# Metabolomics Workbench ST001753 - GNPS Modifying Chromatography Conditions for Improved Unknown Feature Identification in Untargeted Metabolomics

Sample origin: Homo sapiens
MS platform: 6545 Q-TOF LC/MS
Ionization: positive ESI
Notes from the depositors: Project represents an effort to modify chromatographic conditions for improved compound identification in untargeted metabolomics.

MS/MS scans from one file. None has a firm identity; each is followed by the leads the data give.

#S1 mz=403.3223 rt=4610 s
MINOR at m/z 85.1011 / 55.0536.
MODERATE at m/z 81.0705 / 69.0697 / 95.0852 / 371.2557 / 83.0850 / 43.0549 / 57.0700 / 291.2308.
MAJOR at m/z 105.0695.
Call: Best ion formula, uncertain: C26H43O3+. (p = 0.54).
Annotated peaks: m/z 43.0549 C3H7+; m/z 55.0536 C4H7+; m/z 57.0700 C4H9+; m/z 69.0697 C5H9+; m/z 81.0705 C6H9+; m/z 83.0850 C6H11+; m/z 85.1011 C6H13+; m/z 95.0852 C7H11+; m/z 105.0695 C8H9+; m/z 291.2308 C19H31O2+ (C7H12O lost)

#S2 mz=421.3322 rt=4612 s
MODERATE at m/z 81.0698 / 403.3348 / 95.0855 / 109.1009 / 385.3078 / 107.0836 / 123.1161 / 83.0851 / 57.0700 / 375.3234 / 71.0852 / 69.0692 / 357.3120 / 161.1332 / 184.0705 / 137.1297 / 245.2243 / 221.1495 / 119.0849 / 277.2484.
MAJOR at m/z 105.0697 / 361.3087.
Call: Best ion formula, uncertain: C26H45O4+. (p = 0.85).
Candidates for C26H44O4 [M+H]+, with the chance of each: Obeticholic acid, CCC1C(O)C2C3CCC(C(C)CCC(=O)O)C3(C)CCC2C2(C)CCC(O)CC12 (19%); none of these (81%)
Annotated peaks: m/z 57.0700 C4H9+; m/z 69.0692 C5H9+; m/z 71.0852 C5H11+; m/z 81.0698 C6H9+; m/z 83.0851 C6H11+; m/z 95.0855 C7H11+; m/z 105.0697 C8H9+; m/z 109.1009 C8H13+; m/z 119.0849 C9H11+; m/z 123.1161 C9H15+; m/z 161.1332 C12H17+; m/z 245.2243 C18H29+ (C8H16O4 lost); m/z 357.3120 C25H41O+ (CH2O2 + H2O lost); m/z 361.3087 C24H41O2+ (C2H4O2 lost); m/z 375.3234 C25H43O2+ (CH2O2 lost); m/z 385.3078 C26H41O2+ (2 H2O lost)

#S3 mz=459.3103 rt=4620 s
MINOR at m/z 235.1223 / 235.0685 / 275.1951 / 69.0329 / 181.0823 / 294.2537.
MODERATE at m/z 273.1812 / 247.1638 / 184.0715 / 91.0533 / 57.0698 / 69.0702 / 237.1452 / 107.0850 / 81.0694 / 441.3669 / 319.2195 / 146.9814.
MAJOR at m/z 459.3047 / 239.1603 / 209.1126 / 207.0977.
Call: By mass alone: 107.0850 C8H11+, 81.0694 C6H9+, 69.0702 C5H9+, 57.0698 C4H9+.

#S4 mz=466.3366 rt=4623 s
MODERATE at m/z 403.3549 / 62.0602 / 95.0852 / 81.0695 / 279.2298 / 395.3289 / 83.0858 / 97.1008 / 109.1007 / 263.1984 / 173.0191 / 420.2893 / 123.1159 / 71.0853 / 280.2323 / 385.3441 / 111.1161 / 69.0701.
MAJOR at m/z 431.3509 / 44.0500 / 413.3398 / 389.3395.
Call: By mass alone: 111.1161 C8H15+, 109.1007 C8H13+, 97.1008 C7H13+, 95.0852 C7H11+, 83.0858 C6H11+, 81.0695 C6H9+, 71.0853 C5H11+, 69.0701 C5H9+, 62.0602 C2H8NO+, 44.0500 C2H6N+.

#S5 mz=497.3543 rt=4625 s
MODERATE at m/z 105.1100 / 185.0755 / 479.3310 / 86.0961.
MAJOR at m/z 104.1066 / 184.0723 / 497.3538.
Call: By mass alone: 104.1066 C5H14NO+, 86.0961 C5H12N+.

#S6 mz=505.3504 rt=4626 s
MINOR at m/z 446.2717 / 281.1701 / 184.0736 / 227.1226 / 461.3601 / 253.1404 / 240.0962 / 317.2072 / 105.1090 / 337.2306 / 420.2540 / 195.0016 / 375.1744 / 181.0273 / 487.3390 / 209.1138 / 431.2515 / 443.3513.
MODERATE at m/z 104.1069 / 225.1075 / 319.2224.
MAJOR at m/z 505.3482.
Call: Candidate ion formulas, none certain: C25H49N2O8+, score 0.13. Mass differences fit H2O to 487.3390, CO2 to 461.3601. By mass alone: 104.1069 C5H14NO+.

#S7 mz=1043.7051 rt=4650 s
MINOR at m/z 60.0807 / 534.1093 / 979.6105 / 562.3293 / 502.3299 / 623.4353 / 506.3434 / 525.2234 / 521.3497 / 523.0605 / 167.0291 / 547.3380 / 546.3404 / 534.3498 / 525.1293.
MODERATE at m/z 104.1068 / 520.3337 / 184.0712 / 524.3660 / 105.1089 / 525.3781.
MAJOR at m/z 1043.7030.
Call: By mass alone: 104.1068 C5H14NO+, 60.0807 C3H10N+.

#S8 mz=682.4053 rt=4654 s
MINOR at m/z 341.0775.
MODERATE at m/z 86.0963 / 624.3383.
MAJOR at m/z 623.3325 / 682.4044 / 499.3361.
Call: Mass differences fit C3H9N to 623.3325. By mass alone: 86.0963 C5H12N+.

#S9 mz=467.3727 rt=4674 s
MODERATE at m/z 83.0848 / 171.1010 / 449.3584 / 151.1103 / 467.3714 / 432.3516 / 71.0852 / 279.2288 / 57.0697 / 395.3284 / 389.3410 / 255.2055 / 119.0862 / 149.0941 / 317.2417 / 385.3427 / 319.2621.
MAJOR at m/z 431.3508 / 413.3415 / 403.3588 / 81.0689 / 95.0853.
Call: Best ion formula, uncertain: C28H51O5+. This scan alone may not settle the call. (p = 0.80).
Annotated peaks: m/z 57.0697 C4H9+; m/z 71.0852 C5H11+; m/z 81.0689 C6H9+; m/z 83.0848 C6H11+; m/z 95.0853 C7H11+; m/z 119.0862 C9H11+; m/z 151.1103 C10H15O+; m/z 171.1010 C9H15O3+; m/z 319.2621 C21H35O2+ (C7H16O3 lost); m/z 385.3427 C27H45O+ (CH6O4 lost); m/z 389.3410 C26H45O2+ (C2H6O3 lost); m/z 395.3284 C28H43O+ (H8O4 lost); m/z 403.3588 C27H47O2+ (CH2O2 + H2O lost); m/z 413.3415 C28H45O2+ (3 H2O lost); m/z 431.3508 C28H47O3+ (2 H2O lost); m/z 449.3584 C28H49O4+ (H2O lost); m/z 467.3714 precursor

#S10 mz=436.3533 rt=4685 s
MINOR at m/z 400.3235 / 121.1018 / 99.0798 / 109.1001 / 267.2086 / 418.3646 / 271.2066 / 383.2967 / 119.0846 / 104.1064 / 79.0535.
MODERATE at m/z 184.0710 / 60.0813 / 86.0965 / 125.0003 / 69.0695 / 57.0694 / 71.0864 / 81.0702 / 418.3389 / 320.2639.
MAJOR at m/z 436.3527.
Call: Best ion formula, uncertain: C23H51NO4P+. This scan alone may not settle the call. (p = 0.79).
Annotated peaks: m/z 57.0694 C4H9+; m/z 60.0813 C3H10N+; m/z 69.0695 C5H9+; m/z 71.0864 C5H11+; m/z 79.0535 C6H7+; m/z 81.0702 C6H9+; m/z 86.0965 C5H12N+; m/z 99.0798 C6H11O+; m/z 104.1064 C5H14NO+; m/z 109.1001 C8H13+; m/z 119.0846 C9H11+; m/z 121.1018 C9H13+; m/z 125.0003 C2H6O4P+; m/z 267.2086 C13H32O3P+ (C10H19NO lost); m/z 436.3527 precursor

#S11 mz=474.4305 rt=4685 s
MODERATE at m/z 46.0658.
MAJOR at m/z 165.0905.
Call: Best ion formula, uncertain: C31H56NO2+. (p = 0.56).
Candidates for C31H55NO2 [M+H]+, with the chance of each: CCNCc1c(O)c(C)c(C)c2c1CCC(C)(CCCC(C)CCCC(C)CCCC(C)C)O2 (5%); Cc1c(C)c2c(c(C)c1O)CC(C(C)N)C(C)(CCCC(C)CCCC(C)CCCC(C)C)O2 (4%); Cc1c(C)c2c(c(C)c1O)CCC(C)(CCCC(C)CCCC(C)CCCC(C)CN(C)C)O2 (in silico) (4%); none of these (87%)
Annotated peaks: m/z 46.0658 C2H8N+; m/z 165.0905 C10H13O2+

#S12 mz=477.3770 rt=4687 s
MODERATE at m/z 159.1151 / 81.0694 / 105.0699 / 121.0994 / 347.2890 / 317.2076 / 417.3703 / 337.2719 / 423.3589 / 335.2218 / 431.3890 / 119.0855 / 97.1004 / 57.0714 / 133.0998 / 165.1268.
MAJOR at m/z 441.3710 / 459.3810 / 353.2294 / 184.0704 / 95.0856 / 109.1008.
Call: By mass alone: 119.0855 C9H11+, 109.1008 C8H13+, 105.0699 C8H9+, 97.1004 C7H13+, 95.0856 C7H11+, 81.0694 C6H9+.

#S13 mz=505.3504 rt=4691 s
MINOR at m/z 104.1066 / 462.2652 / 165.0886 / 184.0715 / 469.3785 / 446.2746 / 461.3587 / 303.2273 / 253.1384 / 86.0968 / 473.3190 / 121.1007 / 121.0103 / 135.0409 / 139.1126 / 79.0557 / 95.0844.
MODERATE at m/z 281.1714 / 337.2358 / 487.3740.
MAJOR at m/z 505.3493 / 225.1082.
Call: By mass alone: 104.1066 C5H14NO+, 86.0968 C5H12N+.

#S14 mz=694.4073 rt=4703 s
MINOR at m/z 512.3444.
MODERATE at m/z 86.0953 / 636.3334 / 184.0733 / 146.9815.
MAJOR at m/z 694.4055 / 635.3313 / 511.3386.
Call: Mass differences fit C3H9N to 635.3313. By mass alone: 86.0953 C5H12N+.

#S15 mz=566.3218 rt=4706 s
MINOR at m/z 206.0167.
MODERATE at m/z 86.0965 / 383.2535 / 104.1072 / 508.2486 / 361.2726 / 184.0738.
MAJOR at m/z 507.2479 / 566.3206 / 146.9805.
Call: Likely the lipid LPC 20:4 (C28H50NO7P, [M+Na]+). (p = 0.84).
Annotated peaks: m/z 86.0965 C5H12N+; m/z 104.1072 C5H14NO+; m/z 146.9805 C2H5NaO4P+; m/z 507.2479 C25H41NaO7P+ (C3H9N lost); m/z 566.3206 precursor

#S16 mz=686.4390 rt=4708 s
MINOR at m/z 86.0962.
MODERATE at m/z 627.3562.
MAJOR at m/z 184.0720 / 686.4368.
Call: Likely the lipid PS O-30:4 (C36H64NO9P, [M+H]+). (p = 0.85).
Annotated peaks: m/z 86.0962 C5H12N+; m/z 184.0720 C5H15NO4P+; m/z 686.4368 precursor

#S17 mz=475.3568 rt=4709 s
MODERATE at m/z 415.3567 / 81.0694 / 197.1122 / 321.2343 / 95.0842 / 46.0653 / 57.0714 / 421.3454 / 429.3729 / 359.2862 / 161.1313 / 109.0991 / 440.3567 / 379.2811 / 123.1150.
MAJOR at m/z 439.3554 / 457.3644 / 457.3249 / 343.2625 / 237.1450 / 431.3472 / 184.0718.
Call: By mass alone: 81.0694 C6H9+, 46.0653 C2H8N+.

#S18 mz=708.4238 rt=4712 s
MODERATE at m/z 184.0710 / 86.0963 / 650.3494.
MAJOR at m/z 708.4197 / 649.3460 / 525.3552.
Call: Best ion formula, uncertain: C36H64NNaO9P+. (p = 0.65).
Candidates for C36H64NO9P [M+Na]+, with the chance of each: CCCCCCCCCCCCCCCC(=O)OCC(COP(=O)([O-])OCC[N+](C)(C)C)OC(=O)CCCCCOc1ccccc1 (in silico) (13%); none of these (87%)
Annotated peaks: m/z 86.0963 C5H12N+; m/z 649.3460 C33H55NaO9P+ (C3H9N lost); m/z 708.4197 precursor

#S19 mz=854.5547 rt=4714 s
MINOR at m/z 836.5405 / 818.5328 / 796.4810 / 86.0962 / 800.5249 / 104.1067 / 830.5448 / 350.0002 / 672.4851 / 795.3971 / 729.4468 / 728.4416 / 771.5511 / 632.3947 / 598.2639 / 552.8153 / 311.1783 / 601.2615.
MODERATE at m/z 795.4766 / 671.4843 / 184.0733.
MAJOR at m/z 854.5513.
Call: Mass differences fit H2O to 836.5405, 2 H2O to 818.5328, 3 H2O to 800.5249, C3H9N to 795.4766. By mass alone: 104.1067 C5H14NO+, 86.0962 C5H12N+.

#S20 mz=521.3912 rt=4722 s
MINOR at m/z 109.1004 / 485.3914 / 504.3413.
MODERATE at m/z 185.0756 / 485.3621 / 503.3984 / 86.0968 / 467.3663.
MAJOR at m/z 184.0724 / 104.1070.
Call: By mass alone: 104.1070 C5H14NO+, 86.0968 C5H12N+.

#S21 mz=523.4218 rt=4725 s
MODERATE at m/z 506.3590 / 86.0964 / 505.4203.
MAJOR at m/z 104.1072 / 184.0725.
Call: By mass alone: 104.1072 C5H14NO+, 86.0964 C5H12N+.

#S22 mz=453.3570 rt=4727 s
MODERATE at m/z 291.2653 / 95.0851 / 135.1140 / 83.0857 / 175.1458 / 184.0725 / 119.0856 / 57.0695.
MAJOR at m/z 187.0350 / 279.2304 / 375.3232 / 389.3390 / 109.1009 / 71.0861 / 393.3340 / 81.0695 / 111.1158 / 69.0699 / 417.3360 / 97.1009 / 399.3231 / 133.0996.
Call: Mass differences fit 2 H2O to 417.3360, 3 H2O to 399.3231, C2H4O2 to 393.3340, CH2O2 + H2O to 389.3390. By mass alone: 119.0856 C9H11+, 111.1158 C8H15+, 109.1009 C8H13+, 97.1009 C7H13+, 95.0851 C7H11+, 83.0857 C6H11+, 81.0695 C6H9+, 71.0861 C5H11+, 69.0699 C5H9+, 57.0695 C4H9+.
